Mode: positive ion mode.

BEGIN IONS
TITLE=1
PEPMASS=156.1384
70.0658 922 C4H8N+ (C5H10O lost)
71.0692 411
82.0376 88
82.0658 147 C5H8N+ (C4H10O lost)
83.0691 193
84.0814 93 C5H10N+ (C4H8O lost)
85.0892 397
86.0607 155 C4H8NO+ (C5H10 lost)
86.0971 176 C5H12N+ (C4H6O lost)
88.0763 423 C4H10NO+ (C5H8 lost)
96.0452 64
96.0813 113 C6H10N+ (C3H8O lost)
100.0955 126
110.0967 121 C7H12N+ (C2H6O lost)
114.0552 77
127.0870 74
128.0707 79
128.0904 424
136.1121 108
138.0914 104
138.1278 228 C9H16N+ (H2O lost)
156.1384 999 C9H18NO+ precursor
END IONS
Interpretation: Likely formula C9H17NO ([M+H]+, ion C9H18NO+). Elutes at 3.1 min.

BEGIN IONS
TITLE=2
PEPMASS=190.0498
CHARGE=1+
98.0605 174
162.0550 999 C9H8NO2+ (CO lost)
190.0500 477 C10H8NO3+ precursor
END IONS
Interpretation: [M+H]+ of C10H7NO3, probably Kynurenic acid, O=C(O)c1cc(=O)c2ccccc2[nH]1. Elutes at 3.1 min.
Structure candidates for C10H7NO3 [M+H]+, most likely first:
  Kynurenic acid, O=C(O)c1cc(=O)c2ccccc2[nH]1, p=0.78
  8-hydroxy-2-quinolinecarboxylic acid, O=C(O)c1ccc2cccc(O)c2n1, p=0.03
  none of these, p=0.19

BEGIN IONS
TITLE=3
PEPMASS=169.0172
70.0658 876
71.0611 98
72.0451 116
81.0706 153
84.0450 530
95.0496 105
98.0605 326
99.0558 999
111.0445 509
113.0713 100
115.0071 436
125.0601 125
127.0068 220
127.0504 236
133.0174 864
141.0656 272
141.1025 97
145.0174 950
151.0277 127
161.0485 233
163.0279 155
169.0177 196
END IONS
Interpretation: Neutral losses: C2H2O to 127.0068. Formula: undetermined. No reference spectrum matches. Elutes at 3.4 min.

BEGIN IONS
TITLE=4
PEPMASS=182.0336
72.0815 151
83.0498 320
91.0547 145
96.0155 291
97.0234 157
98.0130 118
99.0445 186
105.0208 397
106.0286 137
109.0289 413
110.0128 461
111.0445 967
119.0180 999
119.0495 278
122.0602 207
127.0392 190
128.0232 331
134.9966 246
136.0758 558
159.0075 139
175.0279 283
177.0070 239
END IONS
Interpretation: Low-mass fragments fit 109.0289 C6H5O2+. Formula: undetermined. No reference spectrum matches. Elutes at 3.2 min.

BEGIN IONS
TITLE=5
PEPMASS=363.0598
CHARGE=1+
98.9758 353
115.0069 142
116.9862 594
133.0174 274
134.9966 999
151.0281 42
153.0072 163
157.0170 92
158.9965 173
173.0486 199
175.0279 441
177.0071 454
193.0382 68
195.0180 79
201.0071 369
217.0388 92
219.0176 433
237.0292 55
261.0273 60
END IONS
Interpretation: Probably not a sample metabolite as such: calcium adduct ion, CaC12H19O10+. Elutes at 3.2 min.

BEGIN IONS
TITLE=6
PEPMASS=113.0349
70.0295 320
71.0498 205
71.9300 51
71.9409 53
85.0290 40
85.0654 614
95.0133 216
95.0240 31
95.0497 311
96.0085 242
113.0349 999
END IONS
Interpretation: Likely formula C4H4N2O2 ([M+H]+, ion C4H5N2O2+). Elutes at 3.2 min.

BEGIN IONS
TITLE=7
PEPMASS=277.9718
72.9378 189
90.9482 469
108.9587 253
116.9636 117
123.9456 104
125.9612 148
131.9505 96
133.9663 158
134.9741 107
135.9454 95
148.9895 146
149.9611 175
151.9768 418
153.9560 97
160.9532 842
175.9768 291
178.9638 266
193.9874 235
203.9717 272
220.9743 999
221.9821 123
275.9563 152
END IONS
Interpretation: Reads as inorganic or metal-containing ion. Elutes at 2.7 min.

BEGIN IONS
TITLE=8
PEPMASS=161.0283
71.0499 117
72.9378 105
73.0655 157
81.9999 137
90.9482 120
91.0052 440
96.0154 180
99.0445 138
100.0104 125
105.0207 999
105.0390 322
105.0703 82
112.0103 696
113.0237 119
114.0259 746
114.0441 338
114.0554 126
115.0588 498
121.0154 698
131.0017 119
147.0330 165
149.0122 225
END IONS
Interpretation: Low-mass fragments fit 113.0237 C5H5O3+, 99.0445 C5H7O2+, 73.0655 C4H9O+. Formula: undetermined. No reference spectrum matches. Elutes at 2.8 min.

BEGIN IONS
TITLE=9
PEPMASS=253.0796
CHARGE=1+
70.0659 109 C4H8N+ (C5H6NNaO5 lost)
81.0341 132 C5H5O+ (C4H9N2NaO4 lost)
81.0707 89 C6H9+ (C3H5N2NaO5 lost)
84.0450 65 C4H6NO+ (C5H8NNaO4 lost)
87.0524 65
109.0285 82 C6H5O2+ (C3H9N2NaO3 lost)
111.0443 107 C6H7O2+ (C3H7N2NaO3 lost)
112.0375 72 C3H7NNaO2+ (C6H7NO3 lost)
121.1021 65 C9H13+ (HN2NaO5 lost)
127.0388 78 C6H7O3+ (C3H7N2NaO2 lost)
132.0810 215 C9H10N+ (H4NNaO5 lost)
142.0476 999 C4H9NNaO3+ (C5H5NO2 lost)
154.0476 468 C5H9NNaO3+ (C4H5NO2 lost)
161.0125 201
184.0581 251 C6H11NNaO4+ (C3H3NO lost)
187.0279 353
192.1022 206
193.0943 125
195.1374 76
205.0383 296
211.1046 88
237.0845 135
END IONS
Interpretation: Ion formula probably C9H14N2NaO5+. Elutes at 3.4 min.

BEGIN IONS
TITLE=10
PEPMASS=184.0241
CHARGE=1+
110.0240 129 C5H4NO2+ (C2H2O3 lost)
125.0234 56 C6H5O3+ (CHNO2 lost)
128.0344 53 C5H6NO3+ (C2O2 lost)
156.0291 999 C6H6NO4+ (CO lost)
161.0125 77
184.0242 913 C7H6NO5+ precursor
END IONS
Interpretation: Likely formula C7H5NO5 ([M+H]+, ion C7H6NO5+). Elutes at 3.0 min.
Structure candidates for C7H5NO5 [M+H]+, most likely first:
  Chelidamic acid, O=C(O)c1cc(=O)cc(C(=O)O)[nH]1, p=0.12
  6-formyloxy-4-oxo-1H-pyridine-2-carboxylic acid, O=COc1cc(=O)cc(C(=O)O)[nH]1, p=0.04
  Enaminomycin A, NC1=C(C(=O)O)C(=O)C2OC2C1=O, p=0.04
  none of these, p=0.80

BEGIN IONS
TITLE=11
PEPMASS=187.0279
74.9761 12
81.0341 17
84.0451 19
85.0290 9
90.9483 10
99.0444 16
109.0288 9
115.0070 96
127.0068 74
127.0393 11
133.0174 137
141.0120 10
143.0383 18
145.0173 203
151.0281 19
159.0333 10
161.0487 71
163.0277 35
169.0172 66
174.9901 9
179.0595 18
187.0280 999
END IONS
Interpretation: Neutral losses: H2O to 169.0172, C2H2O to 145.0173, C2H4O2 to 127.0068. Low-mass fragments fit 99.0444 C5H7O2+, 84.0451 C4H6NO+, 81.0341 C5H5O+. Formula: undetermined. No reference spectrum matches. Elutes at 3.4 min.

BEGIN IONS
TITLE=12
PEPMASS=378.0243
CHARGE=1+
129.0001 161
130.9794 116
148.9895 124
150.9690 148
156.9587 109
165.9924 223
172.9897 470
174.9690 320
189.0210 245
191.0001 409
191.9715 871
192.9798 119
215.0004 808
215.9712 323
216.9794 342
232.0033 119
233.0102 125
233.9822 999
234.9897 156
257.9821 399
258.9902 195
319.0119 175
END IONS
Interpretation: Probably not a sample metabolite as such: iron adduct ion, FeC12H18O10+. Elutes at 3.2 min.

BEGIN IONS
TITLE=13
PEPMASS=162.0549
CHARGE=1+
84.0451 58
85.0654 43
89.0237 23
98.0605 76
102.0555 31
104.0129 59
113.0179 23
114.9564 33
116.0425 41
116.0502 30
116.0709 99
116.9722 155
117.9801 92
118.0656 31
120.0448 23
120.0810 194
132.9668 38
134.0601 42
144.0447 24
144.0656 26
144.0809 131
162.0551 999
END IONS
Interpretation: Ion formula probably C9H8NO2+. Elutes at 3.3 min.

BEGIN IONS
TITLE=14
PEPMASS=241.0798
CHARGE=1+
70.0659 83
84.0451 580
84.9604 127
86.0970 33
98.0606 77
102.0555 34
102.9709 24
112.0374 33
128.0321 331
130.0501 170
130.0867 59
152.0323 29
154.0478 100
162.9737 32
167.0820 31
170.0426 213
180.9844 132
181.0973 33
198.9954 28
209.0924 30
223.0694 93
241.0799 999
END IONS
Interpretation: Neutral losses: H2O to 223.0694. Low-mass fragments fit 130.0867 C6H12NO2+, 130.0501 C5H8NO3+, 102.0555 C4H8NO2+, 98.0606 C5H8NO+, 86.0970 C5H12N+, 84.0451 C4H6NO+. Possible markers: 84.0451 (glutamate or glutamine fragment). Tentative formulas, best first: C8H14N2NaO5+ 0.39. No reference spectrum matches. Elutes at 2.8 min.

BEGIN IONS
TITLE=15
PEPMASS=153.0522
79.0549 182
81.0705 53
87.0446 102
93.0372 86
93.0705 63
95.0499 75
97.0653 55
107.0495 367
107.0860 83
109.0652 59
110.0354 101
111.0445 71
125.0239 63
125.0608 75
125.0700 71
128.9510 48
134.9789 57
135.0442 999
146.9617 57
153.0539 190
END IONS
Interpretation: Composition C6H10NaO3+; not identified further. This ion alone may not settle the call. Elutes at 3.3 min.

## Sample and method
Source given for the study: Streptomyces
Instrument: Q Exactive
Sample metadata: genotype: wild type; extract: methanol
Dataset: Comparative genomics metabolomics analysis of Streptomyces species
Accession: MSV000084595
